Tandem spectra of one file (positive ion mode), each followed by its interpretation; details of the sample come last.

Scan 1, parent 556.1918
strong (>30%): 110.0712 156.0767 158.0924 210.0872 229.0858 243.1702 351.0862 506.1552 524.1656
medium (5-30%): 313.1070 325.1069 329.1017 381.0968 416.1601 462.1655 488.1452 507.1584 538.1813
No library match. Ranked ion formulas (unconfirmed): C27H30N3O10+ (score 0.50, explains 97%). Losses from the precursor: H2O to 538.1813, CH4O to 524.1656. Low-mass fragments fit 158.0924 C6H12N3O2+, 156.0767 C6H10N3O2+, 110.0712 C5H8N3+. RT 213 s.

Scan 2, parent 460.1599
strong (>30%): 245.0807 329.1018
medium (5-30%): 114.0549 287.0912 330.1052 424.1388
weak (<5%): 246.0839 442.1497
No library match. No formula scored well. Losses from the precursor: 2 H2O to 424.1388. Low-mass fragments fit 114.0549 C5H8NO2+. RT 202 s.

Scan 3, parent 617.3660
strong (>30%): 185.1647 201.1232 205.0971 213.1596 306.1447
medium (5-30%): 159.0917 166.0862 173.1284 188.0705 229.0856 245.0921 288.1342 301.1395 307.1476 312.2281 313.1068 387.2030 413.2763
C31H49N6O7+; most likely C31H48N6O7 as [M+H]+. No structure assigned. Estimated probability 0.74. RT 215 s.
Fragment ions: 413.2763 C20H37N4O5+; 387.2030 C20H27N4O4+; 312.2281 C16H30N3O3+; 306.1447 C15H20N3O4+; 288.1342 C15H18N3O3+; 245.0921 C13H13N2O3+; 229.0856 C14H13O3+; 213.1596 C11H21N2O2+; 205.0971 C11H13N2O2+; 201.1232 C9H17N2O3+; 188.0705 C11H10NO2+; 185.1647 C10H21N2O+; 173.1284 C8H17N2O2+; 166.0862 C9H12NO2+; 159.0917 C10H11N2+
Chance of each structure for C31H48N6O7 [M+H]+: CC(C)CC(N)C(=O)NC(C(=O)NC(C(=O)NC(C(=O)NC(Cc1c[nH]c2ccccc12)C(=O)O)C(C)C)C(C)O)C(C)C (in silico), p=0.11; CC(C)CC(NC(=O)C(CC(C)C)NC(=O)C(N)C(C)C)C(=O)NC(CO)C(=O)NC(Cc1c[nH]c2ccccc12)C(=O)O, p=0.08; not listed, p=0.81

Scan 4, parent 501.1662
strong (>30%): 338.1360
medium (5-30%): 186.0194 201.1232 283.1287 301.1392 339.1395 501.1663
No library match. Ranked ion formulas (unconfirmed): C23H30N2NaO7S+ (score 0.41, explains 100%); C18H34N2O10PS+ (score 0.14, explains 100%). RT 200 s.

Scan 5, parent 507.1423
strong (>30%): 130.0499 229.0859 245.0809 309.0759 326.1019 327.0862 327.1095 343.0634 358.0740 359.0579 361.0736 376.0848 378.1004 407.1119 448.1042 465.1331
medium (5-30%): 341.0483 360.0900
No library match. Ranked ion formulas (unconfirmed): C23H27N2O9S+ (score 0.57, explains 100%). If C23H27N2O9S+: fragment formulas: 465.1331 C21H25N2O8S+, 448.1042 C21H22NO8S+, 378.1004 C18H20NO6S+, 376.0848 C18H18NO6S+, 361.0736 C18H17O6S+, 360.0900 C18H18NO5S+, 359.0579 C18H15O6S+, 358.0740 C18H16NO5S+, 343.0634 C18H15O5S+, 341.0483 C18H13O5S+, 326.1019 C18H16NO5+, 130.0499 C5H8NO3+. Losses from the precursor: C2H2O to 465.1331, C5H7NO3 to 378.1004. RT 214 s.

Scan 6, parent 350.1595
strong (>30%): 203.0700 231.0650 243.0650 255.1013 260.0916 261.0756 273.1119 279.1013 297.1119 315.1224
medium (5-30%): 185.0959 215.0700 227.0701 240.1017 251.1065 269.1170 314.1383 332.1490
C18H24NO6+; most likely C18H23NO6 as [M+H]+. No structure assigned. Estimated probability 0.79. RT 201 s.
Fragment ions: 332.1490 C18H22NO5+; 315.1224 C18H19O5+; 314.1383 C18H20NO4+; 297.1119 C18H17O4+; 279.1013 C18H15O3+; 273.1119 C16H17O4+; 269.1170 C17H17O3+; 261.0756 C14H13O5+; 260.0916 C14H14NO4+; 255.1013 C16H15O3+; 251.1065 C17H15O2+; 240.1017 C15H14NO2+; 231.0650 C13H11O4+; 215.0700 C13H11O3+; 203.0700 C12H11O3+; 185.0959 C13H13O+

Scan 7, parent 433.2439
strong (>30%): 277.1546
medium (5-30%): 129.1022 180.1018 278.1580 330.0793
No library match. Ranked ion formulas (unconfirmed): C22H33N4O5+ (score 0.28, explains 88%). Low-mass fragments fit 129.1022 C6H13N2O+. RT 205 s.

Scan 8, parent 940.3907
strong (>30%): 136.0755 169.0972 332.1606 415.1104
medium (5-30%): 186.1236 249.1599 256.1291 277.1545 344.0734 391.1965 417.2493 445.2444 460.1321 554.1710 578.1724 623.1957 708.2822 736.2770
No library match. No formula scored well. Low-mass fragments fit 169.0972 C8H13N2O2+, 136.0755 C8H10NO+. RT 203 s.

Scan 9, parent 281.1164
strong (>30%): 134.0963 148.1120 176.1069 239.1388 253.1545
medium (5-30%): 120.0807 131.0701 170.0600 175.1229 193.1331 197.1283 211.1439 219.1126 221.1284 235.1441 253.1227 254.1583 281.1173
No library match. No formula scored well. Low-mass fragments fit 148.1120 C10H14N+, 134.0963 C9H12N+, 131.0701 C6H11O3+, 120.0807 C8H10N+. RT 207 s.

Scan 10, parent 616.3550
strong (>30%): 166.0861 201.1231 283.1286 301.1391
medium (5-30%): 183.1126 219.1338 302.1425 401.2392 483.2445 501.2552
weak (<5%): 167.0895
C28H50N5O10+; most likely C28H49N5O10 as [M+H]+. No structure assigned. Estimated probability 0.77. RT 207 s.
Fragment ions: 501.2552 C22H37N4O9+; 483.2445 C22H35N4O8+; 301.1391 C13H21N2O6+; 283.1286 C13H19N2O5+; 219.1338 C9H19N2O4+; 201.1231 C9H17N2O3+; 183.1126 C9H15N2O2+; 166.0861 C9H12NO2+

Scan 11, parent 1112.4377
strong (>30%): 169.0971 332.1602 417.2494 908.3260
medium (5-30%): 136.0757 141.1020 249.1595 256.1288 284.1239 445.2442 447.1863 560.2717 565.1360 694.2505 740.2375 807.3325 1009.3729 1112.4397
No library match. No formula scored well. Low-mass fragments fit 169.0971 C8H13N2O2+, 141.1020 C7H13N2O+, 136.0757 C8H10NO+. RT 198 s.

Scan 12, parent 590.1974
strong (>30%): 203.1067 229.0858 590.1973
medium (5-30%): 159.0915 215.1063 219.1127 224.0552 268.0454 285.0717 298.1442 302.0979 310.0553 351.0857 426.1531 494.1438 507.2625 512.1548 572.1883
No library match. Ranked ion formulas (unconfirmed): C27H32N3O12+ (score 0.57, explains 96%). If right, neutral C27H31N3O12, [M+H]+. If C27H32N3O12+: assigned ions: 572.1883 C27H30N3O11+, 512.1548 C26H26NO10+, 494.1438 C26H24NO9+, 426.1531 C23H24NO7+, 351.0857 C20H15O6+, 310.0553 C13H12NO8+, 302.0979 C11H16N3O7+, 298.1442 C18H20NO3+, 285.0717 C11H13N2O7+, 268.0454 C11H10NO7+, 229.0858 C14H13O3+, 224.0552 C10H10NO5+, 219.1127 C12H15N2O2+, 215.1063 C14H15O2+, 203.1067 C13H15O2+, 159.0915 C10H11N2+. Losses from the precursor: H2O to 572.1883. RT 213 s.

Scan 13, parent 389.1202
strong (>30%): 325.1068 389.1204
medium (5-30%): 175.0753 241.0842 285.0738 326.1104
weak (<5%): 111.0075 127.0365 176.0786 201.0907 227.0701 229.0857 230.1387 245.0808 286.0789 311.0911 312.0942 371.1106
Tentative composition C18H22NaO8+. Another ion of the same compound would help confirm this. RT 211 s.

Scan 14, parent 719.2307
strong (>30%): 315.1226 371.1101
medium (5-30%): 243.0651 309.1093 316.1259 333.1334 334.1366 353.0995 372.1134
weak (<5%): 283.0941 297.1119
Tentative composition C36H40NaO14+. Estimated probability 0.65. RT 209 s.
Fragment ions: 371.1101 C18H20NaO7+; 353.0995 C18H18NaO6+; 333.1334 C18H21O6+; 315.1226 C18H19O5+; 309.1093 C17H18NaO4+; 297.1119 C18H17O4+; 283.0941 C15H16NaO4+; 243.0651 C14H11O4+

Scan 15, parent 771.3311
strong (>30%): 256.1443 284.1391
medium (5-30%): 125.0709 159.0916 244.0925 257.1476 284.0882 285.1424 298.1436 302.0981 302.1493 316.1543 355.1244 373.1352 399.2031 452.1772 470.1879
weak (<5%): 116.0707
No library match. No formula scored well. Low-mass fragments fit 159.0916 C10H11N2+, 125.0709 C6H9N2O+. RT 198 s.

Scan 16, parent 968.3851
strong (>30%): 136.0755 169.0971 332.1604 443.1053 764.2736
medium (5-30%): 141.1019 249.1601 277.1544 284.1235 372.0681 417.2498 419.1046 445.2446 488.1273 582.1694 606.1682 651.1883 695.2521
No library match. No formula scored well. Low-mass fragments fit 169.0971 C8H13N2O2+, 141.1019 C7H13N2O+, 136.0755 C8H10NO+. RT 203 s.

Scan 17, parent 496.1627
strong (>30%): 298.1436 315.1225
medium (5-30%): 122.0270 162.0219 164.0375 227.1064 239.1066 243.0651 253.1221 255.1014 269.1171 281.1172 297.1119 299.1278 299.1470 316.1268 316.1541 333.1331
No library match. Ranked ion formulas (unconfirmed): C23H30NO9S+ (score 0.61, explains 100%). If C23H30NO9S+: assigned ions: 333.1331 C18H21O6+, 316.1541 C18H22NO4+, 315.1225 C18H19O5+, 299.1278 C18H19O4+, 298.1436 C18H20NO3+, 297.1119 C18H17O4+, 281.1172 C18H17O3+, 269.1171 C17H17O3+, 255.1014 C16H15O3+, 253.1221 C17H17O2+, 243.0651 C14H11O4+, 239.1066 C16H15O2+, 227.1064 C15H15O2+, 164.0375 C5H10NO3S+, 162.0219 C5H8NO3S+. RT 204 s.

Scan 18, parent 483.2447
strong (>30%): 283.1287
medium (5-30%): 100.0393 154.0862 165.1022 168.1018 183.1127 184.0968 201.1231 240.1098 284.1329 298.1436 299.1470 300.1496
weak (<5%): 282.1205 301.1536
Tentative composition C22H35N4O8+. Estimated probability 0.57. RT 204 s.
Fragment ions: 299.1470 C13H21N3O5+•; 283.1287 C13H19N2O5+; 201.1231 C9H17N2O3+; 184.0968 C9H14NO3+; 183.1127 C9H15N2O2+; 168.1018 C9H14NO2+; 165.1022 C9H13N2O+; 154.0862 C8H12NO2+; 100.0393 C4H6NO2+

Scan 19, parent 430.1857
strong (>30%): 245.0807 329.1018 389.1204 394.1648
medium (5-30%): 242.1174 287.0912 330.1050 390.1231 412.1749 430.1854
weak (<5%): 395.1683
Tentative composition C23H28NO7+. Estimated probability 0.81. RT 210 s.
Fragment ions: 430.1854 C23H28NO7+ precursor; 412.1749 C23H26NO6+; 394.1648 C23H24NO5+; 329.1018 C18H17O6+; 287.0912 C16H15O5+; 245.0807 C14H13O4+; 242.1174 C15H16NO2+

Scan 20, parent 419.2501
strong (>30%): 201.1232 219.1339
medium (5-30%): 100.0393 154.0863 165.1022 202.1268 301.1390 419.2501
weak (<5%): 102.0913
[M+H]+ of C18H34N4O7; a weak lead is bisucaberin B, NCCCCCN(O)C(=O)CCC(=O)NCCCCCN(O)C(=O)CCC(=O)O or something close to it. Estimated probability 0.52. RT 203 s.
Fragment ions: 419.2501 C18H35N4O7+ precursor; 301.1390 C13H21N2O6+; 219.1339 C9H19N2O4+; 201.1232 C9H17N2O3+; 165.1022 C9H13N2O+; 154.0863 C8H12NO2+; 102.0913 C5H12NO+; 100.0393 C4H6NO2+
Chance of each structure for C18H34N4O7 [M+H]+: bisucaberin B, NCCCCCN(O)C(=O)CCC(=O)NCCCCCN(O)C(=O)CCC(=O)O, p=0.31; not listed, p=0.69

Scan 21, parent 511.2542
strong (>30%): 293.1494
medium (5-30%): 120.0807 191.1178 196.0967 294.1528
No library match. Ranked ion formulas (unconfirmed): C27H35N4O6+ (score 0.20, explains 100%). Low-mass fragments fit 120.0807 C8H10N+. RT 203 s.

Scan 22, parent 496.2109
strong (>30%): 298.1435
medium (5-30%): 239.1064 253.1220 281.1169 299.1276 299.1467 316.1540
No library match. Ranked ion formulas (unconfirmed): C23H34N3O7S+ (score 0.30, explains 100%). RT 199 s.

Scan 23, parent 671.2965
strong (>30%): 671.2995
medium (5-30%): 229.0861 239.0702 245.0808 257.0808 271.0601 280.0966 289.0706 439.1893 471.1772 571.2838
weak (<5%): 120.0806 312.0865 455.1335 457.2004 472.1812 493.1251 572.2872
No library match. No formula scored well. Low-mass fragments fit 120.0806 C8H10N+. RT 203 s.

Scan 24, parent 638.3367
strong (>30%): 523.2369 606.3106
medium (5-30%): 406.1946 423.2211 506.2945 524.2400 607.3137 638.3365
C28H49N5NaO10+; most likely C28H49N5O10 as [M+Na]+. No structure assigned. Another ion of the same compound would help confirm this. Estimated probability 0.72. RT 207 s.
Fragment ions: 638.3365 C28H49N5NaO10+ precursor; 606.3106 C27H45N5NaO9+; 523.2369 C22H36N4NaO9+; 506.2945 C23H41N5NaO6+

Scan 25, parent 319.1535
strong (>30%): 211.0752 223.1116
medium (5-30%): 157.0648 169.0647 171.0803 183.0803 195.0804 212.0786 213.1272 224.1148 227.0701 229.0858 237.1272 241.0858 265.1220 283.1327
C18H23O5+; most likely C18H22O5 as [M+H]+. No structure assigned. Estimated probability 0.99. RT 210 s.
Fragment ions: 283.1327 C18H19O3+; 265.1220 C18H17O2+; 241.0858 C15H13O3+; 237.1272 C17H17O+; 229.0858 C14H13O3+; 223.1116 C16H15O+; 213.1272 C15H17O+; 183.0803 C13H11O+; 171.0803 C12H11O+; 169.0647 C12H9O+; 157.0648 C11H9O+

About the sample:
Organism: Streptomyces sp.
MS platform: Q Exactive
Material: culture extract
Medium: ISP-2 agar
Method: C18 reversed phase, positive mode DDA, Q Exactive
Extract: methanol
Time: 14 days
Project: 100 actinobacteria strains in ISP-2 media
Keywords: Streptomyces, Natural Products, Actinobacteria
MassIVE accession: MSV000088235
